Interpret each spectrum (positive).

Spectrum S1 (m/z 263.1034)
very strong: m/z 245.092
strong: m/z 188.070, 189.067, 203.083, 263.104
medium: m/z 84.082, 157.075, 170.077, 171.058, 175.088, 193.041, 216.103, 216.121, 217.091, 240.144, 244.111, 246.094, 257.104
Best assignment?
Tentatively Phenylacetaldehyde, O=CCc1ccccc1 or a related isomer (C8H8O, [2M+Na]+). This ion alone may not settle the call. (p = 0.50). Eluted at 1.7 min.
Peaks: 263.104: C16H16NaO2+ precursor; 245.092: C16H14NaO+ loss of H2O

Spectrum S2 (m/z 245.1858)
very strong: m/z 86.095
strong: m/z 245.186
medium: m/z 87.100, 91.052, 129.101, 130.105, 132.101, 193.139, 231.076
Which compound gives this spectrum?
Likely formula C12H24N2O3 ([M+H]+, ion C12H25N2O3+). Likely class: Carboxylic acids and derivatives. A better scan would help confirm this. (p = 0.84). Eluted at 1.7 min.
Peaks: 245.186: C12H25N2O3+ precursor; 132.101: C6H14NO2+ loss of C6H11NO; 129.101: C6H13N2O+ loss of C6H12O2; 91.052: C7H7+ loss of C5H18N2O3; 86.095: C5H12N+ loss of C7H13NO3
Candidates for C12H24N2O3 [M+H]+, with the chance of each: Leucylleucine, CC(C)CC(N)C(=O)NC(CC(C)C)C(=O)O (0.09); H-Leu-Ile-OH, CCC(C)C(NC(=O)C(N)CC(C)C)C(=O)O (0.06); something else (0.85)

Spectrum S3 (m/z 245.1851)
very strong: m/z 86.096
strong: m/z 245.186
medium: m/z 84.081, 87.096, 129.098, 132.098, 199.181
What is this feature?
Likely formula C12H24N2O3 ([M+H]+, ion C12H25N2O3+). Likely class: Carboxylic acids and derivatives. A better scan would help confirm this. (p = 0.89). Eluted at 1.7 min.
Peaks: 245.186: C12H25N2O3+ precursor; 199.181: C11H23N2O+ loss of CH2O2; 86.096: C5H12N+ loss of C7H13NO3; 84.081: C5H10N+ loss of C7H15NO3
Candidates for C12H24N2O3 [M+H]+, with the chance of each: Leucylleucine, CC(C)CC(N)C(=O)NC(CC(C)C)C(=O)O (0.27); H-Leu-Ile-OH, CCC(C)C(NC(=O)C(N)CC(C)C)C(=O)O (0.05); something else (0.68)

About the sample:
Sample origin: Homo sapiens
MS platform: maXis
Clinical group: healthy
Material: feces
Extract: methanol-water (1:1)
Method: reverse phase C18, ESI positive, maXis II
Title: twin study
Keywords: fecal, NAFLD, twins
